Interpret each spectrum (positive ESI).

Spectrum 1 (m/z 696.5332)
309.2824 100 C20H37O2+
310.2849 18
133.0872 8 C6H13O3+
89.0619 5
Annotation?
[M+NH4]+ of C36H70O11; a weak lead is CCCCCCCCC=CCCCCCCCC(=O)OCCOCCOCCOCCOCCOCCOCCOCCOCCO or something close to it. It comes off at 510 s.
Possible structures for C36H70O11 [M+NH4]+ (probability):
  CCCCCCCCC=CCCCCCCCC(=O)OCCOCCOCCOCCOCCOCCOCCOCCOCCO: 0.56
  not listed: 0.44

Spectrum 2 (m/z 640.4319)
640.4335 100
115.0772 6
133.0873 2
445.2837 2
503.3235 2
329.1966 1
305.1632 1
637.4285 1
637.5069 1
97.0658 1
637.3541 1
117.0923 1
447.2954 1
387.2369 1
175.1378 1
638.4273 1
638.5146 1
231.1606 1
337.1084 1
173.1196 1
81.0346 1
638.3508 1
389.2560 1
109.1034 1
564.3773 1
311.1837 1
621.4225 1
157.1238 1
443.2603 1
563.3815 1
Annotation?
Small ions: 115.0772 C6H11O2+. Ranked ion formulas (unconfirmed): C35H63NO7P+, score 0.10. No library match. It comes off at 524 s.

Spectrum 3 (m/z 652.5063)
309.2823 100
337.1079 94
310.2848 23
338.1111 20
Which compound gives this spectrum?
[M+NH4]+ of C34H66O10; a weak lead is CCCCCCCCC=CCCCCCCCC(=O)OCCOCCOCCOCCOCCOCCOCCOCCO or something close to it. It comes off at 512 s.

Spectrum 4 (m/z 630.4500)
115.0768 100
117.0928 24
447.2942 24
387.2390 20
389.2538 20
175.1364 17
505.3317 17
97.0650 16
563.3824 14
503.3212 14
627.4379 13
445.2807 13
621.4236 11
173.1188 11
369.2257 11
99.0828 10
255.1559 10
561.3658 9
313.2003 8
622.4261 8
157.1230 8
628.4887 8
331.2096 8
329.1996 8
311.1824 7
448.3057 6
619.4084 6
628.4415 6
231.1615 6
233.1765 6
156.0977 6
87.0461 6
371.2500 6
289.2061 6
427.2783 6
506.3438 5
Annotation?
Small ions: 117.0928 C6H13O2+, 115.0768 C6H11O2+. Formula: undetermined. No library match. It comes off at 522 s.

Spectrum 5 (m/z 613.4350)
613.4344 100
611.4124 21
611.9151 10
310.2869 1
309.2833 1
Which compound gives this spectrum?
Ion formula probably C32H62NaO9+. This ion alone may not settle the call. It comes off at 512 s.

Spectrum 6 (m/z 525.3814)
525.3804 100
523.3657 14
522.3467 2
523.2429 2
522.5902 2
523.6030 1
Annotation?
Ion formula probably C28H54NaO7+. This scan alone may not settle the call. It comes off at 516 s.

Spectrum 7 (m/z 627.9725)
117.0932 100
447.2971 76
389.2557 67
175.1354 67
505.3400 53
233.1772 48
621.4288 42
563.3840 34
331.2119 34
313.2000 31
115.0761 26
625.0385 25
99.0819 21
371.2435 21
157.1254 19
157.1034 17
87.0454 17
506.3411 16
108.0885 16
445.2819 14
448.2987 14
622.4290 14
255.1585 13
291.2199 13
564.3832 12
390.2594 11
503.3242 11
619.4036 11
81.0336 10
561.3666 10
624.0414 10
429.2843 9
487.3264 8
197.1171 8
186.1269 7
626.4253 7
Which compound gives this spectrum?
Small ions: 157.1034 C12H13+, 99.0819 C6H11O+, 87.0454 C4H7O2+. Formula: undetermined. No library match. It comes off at 518 s.

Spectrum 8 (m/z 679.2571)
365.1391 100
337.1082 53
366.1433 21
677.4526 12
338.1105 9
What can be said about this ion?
Ranked ion formulas (unconfirmed): C31H44NaO15+, score 0.15; C26H48O18P+, score 0.13; C28H43N2O17+, score 0.10. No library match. It comes off at 521 s.

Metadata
Species: Homo sapiens
Acquired on: maXis
Preparation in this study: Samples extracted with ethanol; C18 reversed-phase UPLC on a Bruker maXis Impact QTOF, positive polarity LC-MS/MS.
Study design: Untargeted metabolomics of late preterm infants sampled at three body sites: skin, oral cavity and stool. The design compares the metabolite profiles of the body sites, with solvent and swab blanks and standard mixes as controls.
Material: feces
Method: C18 RP-UPLC maXis Impact positive mode
Clinical group: healthy late preterm infant
Keywords: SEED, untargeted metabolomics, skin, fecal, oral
